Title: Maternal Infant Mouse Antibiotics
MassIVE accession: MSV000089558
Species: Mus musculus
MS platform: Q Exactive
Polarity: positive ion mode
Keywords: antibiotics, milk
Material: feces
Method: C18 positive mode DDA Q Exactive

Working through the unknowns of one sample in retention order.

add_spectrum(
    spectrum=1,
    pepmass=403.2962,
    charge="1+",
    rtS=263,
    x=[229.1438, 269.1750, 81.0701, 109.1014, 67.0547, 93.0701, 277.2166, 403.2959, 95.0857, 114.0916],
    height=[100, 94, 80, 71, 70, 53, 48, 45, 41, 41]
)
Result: Ion formula probably C24H39N2O3+. Another ion of the same compound would help confirm this. Estimated probability 0.85.
Assigned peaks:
- 67.0547 C5H7+
- 81.0701 C6H9+
- 93.0701 C7H9+
- 95.0857 C7H11+
- 109.1014 C8H13+
- 114.0916 C6H12NO+
- 277.2166 C18H29O2+
- 403.2959 C24H39N2O3+ (precursor)

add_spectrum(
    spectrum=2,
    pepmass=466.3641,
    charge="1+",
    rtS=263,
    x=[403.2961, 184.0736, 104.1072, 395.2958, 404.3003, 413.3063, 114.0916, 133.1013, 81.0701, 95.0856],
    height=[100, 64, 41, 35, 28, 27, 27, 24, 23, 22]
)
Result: Fragments with one fitting formula: 133.1013 C10H13+, 114.0916 C6H12NO+, 104.1072 C5H14NO+, 95.0856 C7H11+, 81.0701 C6H9+. Possible markers: 104.1072 (choline).

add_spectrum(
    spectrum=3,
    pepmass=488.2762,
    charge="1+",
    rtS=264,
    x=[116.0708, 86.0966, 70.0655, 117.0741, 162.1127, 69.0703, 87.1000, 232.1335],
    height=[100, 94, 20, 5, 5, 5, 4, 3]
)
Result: Ion formula probably C26H38N3O6+. Class: Carboxylic acids and derivatives. Estimated probability 0.88.
Assigned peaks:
- 69.0703 C5H9+
- 70.0655 C4H8N+
- 86.0966 C5H12N+
- 116.0708 C5H10NO2+
- 162.1127 C7H16NO3+

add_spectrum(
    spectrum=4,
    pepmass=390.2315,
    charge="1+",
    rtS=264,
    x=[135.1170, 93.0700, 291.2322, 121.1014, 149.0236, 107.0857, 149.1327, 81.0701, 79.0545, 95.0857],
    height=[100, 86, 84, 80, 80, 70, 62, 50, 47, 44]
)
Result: Ion formula probably C19H36NO5S+. Another ion of the same compound would help confirm this. Estimated probability 0.59.
Assigned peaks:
- 79.0545 C6H7+
- 81.0701 C6H9+
- 93.0700 C7H9+
- 95.0857 C7H11+
- 107.0857 C8H11+
- 135.1170 C10H15+
- 149.0236 C8H5O3+
- 149.1327 C11H17+
- 291.2322 C19H31O2+

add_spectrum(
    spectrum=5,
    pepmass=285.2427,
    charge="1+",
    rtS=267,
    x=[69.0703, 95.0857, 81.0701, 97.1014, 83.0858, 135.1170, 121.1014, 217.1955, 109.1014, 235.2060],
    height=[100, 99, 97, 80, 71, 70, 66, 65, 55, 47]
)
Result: The ion is C17H33O3+. Class: Fatty Acyls. Estimated probability 1.00.
Assigned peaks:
- 69.0703 C5H9+
- 81.0701 C6H9+
- 83.0858 C6H11+
- 95.0857 C7H11+
- 97.1014 C7H13+
- 109.1014 C8H13+
- 135.1170 C10H15+
- 217.1955 C16H25+
- 235.2060 C16H27O+

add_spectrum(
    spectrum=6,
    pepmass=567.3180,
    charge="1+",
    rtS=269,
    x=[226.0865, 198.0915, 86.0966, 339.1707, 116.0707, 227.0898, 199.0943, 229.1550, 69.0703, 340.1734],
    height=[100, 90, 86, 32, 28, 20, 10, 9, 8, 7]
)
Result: Fragments with one fitting formula: 116.0707 C5H10NO2+, 86.0966 C5H12N+, 69.0703 C5H9+. Possible markers: 86.0966 (leucine or isoleucine immonium). Tentative formulas, best first: C31H43N4O6+ (92% of fragment height).

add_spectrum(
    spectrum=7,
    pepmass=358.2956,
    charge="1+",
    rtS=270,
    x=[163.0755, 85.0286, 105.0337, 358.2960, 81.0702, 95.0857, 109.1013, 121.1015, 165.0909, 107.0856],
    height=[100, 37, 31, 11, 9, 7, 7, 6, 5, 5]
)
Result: Ion formula probably C20H40NO4+. A better scan would help confirm this. Estimated probability 0.77.
Assigned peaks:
- 81.0702 C6H9+
- 85.0286 C4H5O2+
- 95.0857 C7H11+
- 105.0337 C7H5O+
- 107.0856 C8H11+
- 109.1013 C8H13+
- 163.0755 C10H11O2+
- 165.0909 C10H13O2+
- 358.2960 C20H40NO4+ (precursor)

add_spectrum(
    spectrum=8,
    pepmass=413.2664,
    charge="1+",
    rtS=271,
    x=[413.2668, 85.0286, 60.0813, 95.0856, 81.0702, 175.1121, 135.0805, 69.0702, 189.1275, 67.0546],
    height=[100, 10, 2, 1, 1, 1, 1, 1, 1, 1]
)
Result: Ion formula probably C24H38NaO4+. A better scan would help confirm this. Estimated probability 0.81.
Structure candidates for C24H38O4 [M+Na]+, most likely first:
- 3a,7k-chenodeoxy-cholic-acid, CC(CCC(=O)O)C1CCC2C3C(=O)CC4CC(O)CCC4(C)C3CCC12C: 8%
- 12alpha-hydroxy-3-oxo-5beta-cholan-24-oate, CC(CCC(=O)O)C1CCC2C3CCC4CC(=O)CCC4(C)C3CC(O)C12C: 4%
- none of these: 88%
Assigned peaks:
- 67.0546 C5H7+
- 69.0702 C5H9+
- 81.0702 C6H9+
- 85.0286 C4H5O2+
- 95.0856 C7H11+
- 135.0805 C9H11O+
- 175.1121 C12H15O+
- 189.1275 C13H17O+
- 413.2668 C24H38NaO4+ (precursor)

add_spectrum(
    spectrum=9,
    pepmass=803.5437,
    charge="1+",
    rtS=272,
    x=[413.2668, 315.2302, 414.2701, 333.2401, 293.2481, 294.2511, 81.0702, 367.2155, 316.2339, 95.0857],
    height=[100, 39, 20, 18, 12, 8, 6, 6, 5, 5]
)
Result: Ion formula probably C48H76NaO8+. Estimated probability 0.81.
Assigned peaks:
- 81.0702 C6H9+
- 95.0857 C7H11+
- 293.2481 C19H33O2+
- 315.2302 C19H32NaO2+
- 333.2401 C19H34NaO3+
- 413.2668 C24H38NaO4+

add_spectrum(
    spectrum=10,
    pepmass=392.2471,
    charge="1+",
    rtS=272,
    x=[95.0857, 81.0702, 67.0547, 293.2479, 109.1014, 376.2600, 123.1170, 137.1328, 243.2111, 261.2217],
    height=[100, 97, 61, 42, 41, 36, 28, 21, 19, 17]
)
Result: Ion C19H38NO5S+, likely [M+NH4]+ of C19H34O5S; structure open. Estimated probability 0.76.
Assigned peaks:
- 67.0547 C5H7+
- 81.0702 C6H9+
- 95.0857 C7H11+
- 109.1014 C8H13+
- 123.1170 C9H15+
- 137.1328 C10H17+
- 243.2111 C18H27+
- 261.2217 C18H29O+
- 293.2479 C19H33O2+

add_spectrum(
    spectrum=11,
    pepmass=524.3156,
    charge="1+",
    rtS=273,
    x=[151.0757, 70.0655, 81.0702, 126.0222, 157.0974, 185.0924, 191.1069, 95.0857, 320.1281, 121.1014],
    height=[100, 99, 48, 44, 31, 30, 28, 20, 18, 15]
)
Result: Fragments with one fitting formula: 157.0974 C7H13N2O2+, 151.0757 C9H11O2+, 95.0857 C7H11+, 81.0702 C6H9+, 70.0655 C4H8N+. Possible markers: 70.0655 (proline immonium). Tentative formulas, best first: C27H46N3O5S+ (100% of fragment height).

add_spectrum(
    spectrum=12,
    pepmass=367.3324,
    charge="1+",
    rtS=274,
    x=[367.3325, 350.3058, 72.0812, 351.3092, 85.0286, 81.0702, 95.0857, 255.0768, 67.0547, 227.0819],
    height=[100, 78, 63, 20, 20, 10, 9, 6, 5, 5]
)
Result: Tentatively the lipid FA 18:2;O amide of putrescine (C22H42N2O2, [M+H]+). Estimated probability 0.84.
Assigned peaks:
- 67.0547 C5H7+
- 72.0812 C4H10N+
- 81.0702 C6H9+
- 85.0286 C4H5O2+
- 95.0857 C7H11+
- 350.3058 C22H40NO2+
- 367.3325 C22H43N2O2+ (precursor)

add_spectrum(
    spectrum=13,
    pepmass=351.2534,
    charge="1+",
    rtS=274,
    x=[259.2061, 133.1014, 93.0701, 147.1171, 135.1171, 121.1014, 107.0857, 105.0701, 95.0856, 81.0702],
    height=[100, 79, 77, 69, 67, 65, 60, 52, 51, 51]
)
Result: Ion C21H35O4+, likely [M+H]+ of C21H34O4; structure open. Estimated probability 0.93.
Assigned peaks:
- 81.0702 C6H9+
- 93.0701 C7H9+
- 95.0856 C7H11+
- 105.0701 C8H9+
- 107.0857 C8H11+
- 133.1014 C10H13+
- 135.1171 C10H15+
- 147.1171 C11H15+
- 259.2061 C18H27O+

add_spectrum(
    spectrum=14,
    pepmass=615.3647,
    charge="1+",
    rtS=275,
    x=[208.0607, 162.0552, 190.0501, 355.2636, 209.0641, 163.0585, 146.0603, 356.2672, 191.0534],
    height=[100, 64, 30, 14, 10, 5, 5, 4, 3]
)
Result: Ion formula probably C34H51N2O8+. Class: Steroids and steroid derivatives. Estimated probability 0.65.
Assigned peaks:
- 146.0603 C9H8NO+
- 162.0552 C9H8NO2+
- 190.0501 C10H8NO3+
- 208.0607 C10H10NO4+
- 355.2636 C24H35O2+

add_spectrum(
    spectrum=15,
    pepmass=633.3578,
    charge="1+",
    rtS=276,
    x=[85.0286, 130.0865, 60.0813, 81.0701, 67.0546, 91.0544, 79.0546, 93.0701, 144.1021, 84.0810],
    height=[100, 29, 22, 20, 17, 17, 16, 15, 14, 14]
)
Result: Fragments with one fitting formula: 144.1021 C7H14NO2+, 130.0865 C6H12NO2+, 93.0701 C7H9+, 91.0544 C7H7+, 85.0286 C4H5O2+, 84.0810 C5H10N+, 81.0701 C6H9+, 79.0546 C6H7+, 67.0546 C5H7+, 60.0813 C3H10N+. Possible markers: 91.0544 (benzyl or tropylium), 85.0286 (the acylcarnitine marker). Tentative formulas, best first: C34H53N2O7S+ (97% of fragment height).

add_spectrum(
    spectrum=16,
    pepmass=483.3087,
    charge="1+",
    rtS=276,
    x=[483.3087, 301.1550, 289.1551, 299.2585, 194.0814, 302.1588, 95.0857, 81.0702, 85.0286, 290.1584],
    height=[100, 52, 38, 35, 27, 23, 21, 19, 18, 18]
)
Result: Ion C28H44NaO5+, likely [M+Na]+ of C28H44O5; structure open. Another ion of the same compound would help confirm this. Estimated probability 0.91.
Assigned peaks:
- 81.0702 C6H9+
- 85.0286 C4H5O2+
- 95.0857 C7H11+
- 299.2585 C18H35O3+
- 483.3087 C28H44NaO5+ (precursor)

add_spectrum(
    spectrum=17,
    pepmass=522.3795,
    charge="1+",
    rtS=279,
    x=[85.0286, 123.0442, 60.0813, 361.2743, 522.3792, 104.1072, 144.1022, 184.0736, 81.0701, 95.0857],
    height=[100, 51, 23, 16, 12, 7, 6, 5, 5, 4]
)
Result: Ion C30H52NO6+, likely [M+H]+ of C30H51NO6; structure open. Estimated probability 0.83.
Structure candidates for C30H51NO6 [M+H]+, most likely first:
- C[N+](C)(C)CC(CC(=O)[O-])OC(=O)CCCCCCCCCCCCCCCCc1cc(O)cc(O)c1 (in silico): 13%
- CC(CCCCCCCCCCCCCCc1cc(O)cc(O)c1)C(=O)OC(CC(=O)[O-])C[N+](C)(C)C (in silico): 4%
- none of these: 83%
Assigned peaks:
- 60.0813 C3H10N+
- 81.0701 C6H9+
- 85.0286 C4H5O2+
- 95.0857 C7H11+
- 104.1072 C5H14NO+
- 123.0442 C7H7O2+
- 144.1022 C7H14NO2+
- 361.2743 C23H37O3+
- 522.3792 C30H52NO6+ (precursor)

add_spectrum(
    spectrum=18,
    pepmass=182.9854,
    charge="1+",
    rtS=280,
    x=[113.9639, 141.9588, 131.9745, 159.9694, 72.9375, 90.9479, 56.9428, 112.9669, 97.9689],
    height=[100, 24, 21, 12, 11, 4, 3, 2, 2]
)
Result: Reads as inorganic or metal-containing ion. Estimated probability 0.80.

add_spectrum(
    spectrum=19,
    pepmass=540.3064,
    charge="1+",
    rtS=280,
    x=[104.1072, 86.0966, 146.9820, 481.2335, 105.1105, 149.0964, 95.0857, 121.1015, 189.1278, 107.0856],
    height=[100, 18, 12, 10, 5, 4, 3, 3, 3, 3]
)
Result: Tentatively the lipid LPC 18:3 (C26H48NO7P, [M+Na]+). Estimated probability 0.55.
Assigned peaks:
- 86.0966 C5H12N+
- 104.1072 C5H14NO+
- 146.9820 C2H5NaO4P+
- 481.2335 C23H39NaO7P+

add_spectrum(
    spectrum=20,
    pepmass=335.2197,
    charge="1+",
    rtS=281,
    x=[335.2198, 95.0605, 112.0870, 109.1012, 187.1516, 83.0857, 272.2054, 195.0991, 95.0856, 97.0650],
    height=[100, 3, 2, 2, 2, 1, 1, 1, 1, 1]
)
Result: Ion formula probably C18H32NaO4+. A better scan would help confirm this. Estimated probability 0.81.
Assigned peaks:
- 83.0857 C6H11+
- 95.0856 C7H11+
- 109.1012 C8H13+
- 195.0991 C9H16NaO3+
- 335.2198 C18H32NaO4+ (precursor)

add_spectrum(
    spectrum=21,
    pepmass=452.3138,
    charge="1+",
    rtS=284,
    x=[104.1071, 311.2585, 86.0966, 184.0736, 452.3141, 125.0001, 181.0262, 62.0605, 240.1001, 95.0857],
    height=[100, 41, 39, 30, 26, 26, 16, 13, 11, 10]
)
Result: Ion C22H47NO6P+, likely [M+H]+ of C22H46NO6P; structure open. Estimated probability 0.93.
Assigned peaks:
- 62.0605 C2H8NO+
- 86.0966 C5H12N+
- 95.0857 C7H11+
- 104.1071 C5H14NO+
- 125.0001 C2H6O4P+
- 181.0262 C5H10O5P+
- 184.0736 C5H15NO4P+
- 240.1001 C8H19NO5P+
- 311.2585 C19H35O3+
- 452.3141 C22H47NO6P+ (precursor)

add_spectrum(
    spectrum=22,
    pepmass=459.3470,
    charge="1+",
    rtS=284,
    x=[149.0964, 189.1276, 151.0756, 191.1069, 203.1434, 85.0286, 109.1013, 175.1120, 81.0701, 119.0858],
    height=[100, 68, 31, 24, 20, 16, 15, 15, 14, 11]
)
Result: Ion formula probably C29H47O4+. Estimated probability 0.74.
Assigned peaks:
- 81.0701 C6H9+
- 85.0286 C4H5O2+
- 109.1013 C8H13+
- 119.0858 C9H11+
- 149.0964 C10H13O+
- 151.0756 C9H11O2+
- 175.1120 C12H15O+
- 189.1276 C13H17O+
- 191.1069 C12H15O2+
- 203.1434 C14H19O+

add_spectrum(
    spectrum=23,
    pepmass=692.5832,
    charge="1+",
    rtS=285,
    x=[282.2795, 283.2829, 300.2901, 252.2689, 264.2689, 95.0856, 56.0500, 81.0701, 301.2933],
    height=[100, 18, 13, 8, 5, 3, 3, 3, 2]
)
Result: Ion formula probably C42H78NO6+. A better scan would help confirm this. Estimated probability 0.76.
Assigned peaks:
- 252.2689 C17H34N+
- 264.2689 C18H34N+
- 282.2795 C18H36NO+
- 300.2901 C18H38NO2+

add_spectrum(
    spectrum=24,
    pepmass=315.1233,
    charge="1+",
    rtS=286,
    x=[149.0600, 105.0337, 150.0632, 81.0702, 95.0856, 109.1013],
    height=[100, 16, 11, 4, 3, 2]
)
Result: [M+H]+ of C18H18O5, probably Diethylene glycol dibenzoate, O=C(OCCOCCOC(=O)c1ccccc1)c1ccccc1. Estimated probability 0.83.
Structure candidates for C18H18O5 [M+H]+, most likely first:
- Diethylene glycol dibenzoate, O=C(OCCOCCOC(=O)c1ccccc1)c1ccccc1: 83%
- none of these: 17%
Assigned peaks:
- 105.0337 C7H5O+ benzoyl
- 149.0600 C9H9O2+ (*CCOC(=O)c1ccccc1)

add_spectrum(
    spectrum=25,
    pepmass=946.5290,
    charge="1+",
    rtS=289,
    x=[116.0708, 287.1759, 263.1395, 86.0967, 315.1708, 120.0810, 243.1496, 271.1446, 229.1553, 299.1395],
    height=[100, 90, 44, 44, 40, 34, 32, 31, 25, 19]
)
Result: Fragments with one fitting formula: 120.0810 C8H10N+, 116.0708 C5H10NO2+, 86.0967 C5H12N+. Possible markers: 120.0810 (phenylalanine immonium), 86.0967 (leucine or isoleucine immonium).

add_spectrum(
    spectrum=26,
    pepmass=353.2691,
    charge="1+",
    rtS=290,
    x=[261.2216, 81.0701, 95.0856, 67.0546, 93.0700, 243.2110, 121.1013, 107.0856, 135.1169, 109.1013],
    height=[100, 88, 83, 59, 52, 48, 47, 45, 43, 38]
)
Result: Tentatively the lipid MG 18:3 (C21H36O4, [M+H]+). Estimated probability 0.57.
Assigned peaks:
- 67.0546 C5H7+
- 81.0701 C6H9+
- 93.0700 C7H9+
- 95.0856 C7H11+
- 107.0856 C8H11+
- 109.1013 C8H13+
- 135.1169 C10H15+
- 243.2110 C18H27+
- 261.2216 C18H29O+

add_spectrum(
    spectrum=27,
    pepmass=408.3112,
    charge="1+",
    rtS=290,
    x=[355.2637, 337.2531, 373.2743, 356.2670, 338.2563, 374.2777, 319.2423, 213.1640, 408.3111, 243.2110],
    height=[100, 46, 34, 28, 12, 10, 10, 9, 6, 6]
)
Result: Tentatively 7alpha-hydroxy-3-oxo-5beta-cholan-24-oate, CC(CCC(=O)O)C1CCC2C3C(O)CC4CC(=O)CCC4(C)C3CCC12C or a related isomer (C24H38O4, [M+NH4]+). Estimated probability 0.67.
Structure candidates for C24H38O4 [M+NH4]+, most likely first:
- Apocholic acid, CC(CCC(=O)O)C1CCC2=C3CCC4CC(O)CCC4(C)C3CC(O)C21C: 30%
- 7alpha-hydroxy-3-oxo-5beta-cholan-24-oate, CC(CCC(=O)O)C1CCC2C3C(O)CC4CC(=O)CCC4(C)C3CCC12C: 12%
- none of these: 58%
Assigned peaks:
- 213.1640 C16H21+
- 243.2110 C18H27+
- 319.2423 C24H31+
- 337.2531 C24H33O+
- 355.2637 C24H35O2+
- 373.2743 C24H37O3+
- 408.3111 C24H42NO4+ (precursor)

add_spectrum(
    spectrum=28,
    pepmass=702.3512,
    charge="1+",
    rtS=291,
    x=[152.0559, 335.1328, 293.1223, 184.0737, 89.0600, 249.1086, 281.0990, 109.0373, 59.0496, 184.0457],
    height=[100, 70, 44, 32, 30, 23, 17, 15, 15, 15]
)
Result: Tentative formulas, best first: C41H47F3N3O4+ (93% of fragment height). Top candidate: [M+H]+ of C41H46F3N3O4. Under C41H47F3N3O4+: fragment formulas: 281.0990 C15H15F2O3+, 184.0737 C4H11FN3O4+, 59.0496 C3H7O+.

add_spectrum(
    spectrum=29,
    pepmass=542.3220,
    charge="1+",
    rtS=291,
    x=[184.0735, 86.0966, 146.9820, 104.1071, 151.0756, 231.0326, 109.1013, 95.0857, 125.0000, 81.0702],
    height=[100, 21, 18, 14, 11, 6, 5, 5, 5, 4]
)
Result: Ion formula probably C26H50NNaO7P+. Class: Glycerophospholipids. Estimated probability 0.84.
Assigned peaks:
- 86.0966 C5H12N+
- 95.0857 C7H11+
- 104.1071 C5H14NO+
- 109.1013 C8H13+
- 146.9820 C2H5NaO4P+
- 151.0756 C9H11O2+

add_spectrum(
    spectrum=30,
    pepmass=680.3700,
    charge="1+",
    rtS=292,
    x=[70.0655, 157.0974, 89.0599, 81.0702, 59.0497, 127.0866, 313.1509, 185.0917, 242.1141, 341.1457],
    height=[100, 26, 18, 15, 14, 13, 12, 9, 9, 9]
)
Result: Ion C33H54N5O8S+, likely [M+H]+ of C33H53N5O8S; structure open. Another ion of the same compound would help confirm this. Estimated probability 0.71.
Assigned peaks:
- 59.0497 C3H7O+
- 70.0655 C4H8N+
- 81.0702 C6H9+
- 127.0866 C6H11N2O+
- 157.0974 C7H13N2O2+
- 185.0917 C8H13N2O3+
- 242.1141 C10H16N3O4+
- 313.1509 C13H21N4O5+
- 341.1457 C14H21N4O6+

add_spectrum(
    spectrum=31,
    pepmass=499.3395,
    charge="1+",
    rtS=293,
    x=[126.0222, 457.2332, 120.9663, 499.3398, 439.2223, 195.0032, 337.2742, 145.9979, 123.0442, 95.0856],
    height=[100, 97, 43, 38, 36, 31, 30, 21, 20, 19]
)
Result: Ion formula probably C29H48NaO5+. The call may need more than this one scan. Some main peaks are unassigned, so the spectrum may be mixed.

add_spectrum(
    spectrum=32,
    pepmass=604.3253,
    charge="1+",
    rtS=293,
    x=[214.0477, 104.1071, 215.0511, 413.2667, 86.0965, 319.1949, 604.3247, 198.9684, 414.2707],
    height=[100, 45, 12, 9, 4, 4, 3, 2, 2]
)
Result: Ion C34H47NNaO7+, likely [M+Na]+ of C34H47NO7; structure open. Estimated probability 0.80.
Structure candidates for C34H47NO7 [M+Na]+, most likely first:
- CC(CCC(=O)O)C1CCC2C3C(O)CC4CC(OC(=O)CC5C(=O)Nc6ccccc65)CCC4(C)C3CC(O)C12C (in silico): 17%
- none of these: 83%
Assigned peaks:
- 86.0965 C5H12N+
- 104.1071 C5H14NO+
- 214.0477 C10H9NNaO3+
- 413.2667 C24H38NaO4+
- 604.3247 C34H47NNaO7+ (precursor)

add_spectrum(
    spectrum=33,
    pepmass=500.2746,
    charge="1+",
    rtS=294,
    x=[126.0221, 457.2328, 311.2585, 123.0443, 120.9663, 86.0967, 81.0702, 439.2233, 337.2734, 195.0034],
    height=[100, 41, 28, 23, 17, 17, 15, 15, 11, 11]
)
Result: Ion formula probably C23H44NNaO7P+. Estimated probability 0.54.
Assigned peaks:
- 81.0702 C6H9+
- 86.0967 C5H12N+
- 123.0443 C7H7O2+
- 195.0034 C3H9NaO6P+
- 311.2585 C19H35O3+
- 337.2734 C21H37O3+
- 439.2233 C21H37NaO6P+
- 457.2328 C21H39NaO7P+

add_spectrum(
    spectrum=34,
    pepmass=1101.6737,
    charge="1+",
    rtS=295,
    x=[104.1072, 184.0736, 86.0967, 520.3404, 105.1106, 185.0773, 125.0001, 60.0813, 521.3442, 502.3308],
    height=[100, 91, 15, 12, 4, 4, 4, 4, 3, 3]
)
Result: Fragments with one fitting formula: 104.1072 C5H14NO+, 86.0967 C5H12N+. Possible markers: 104.1072 (choline).
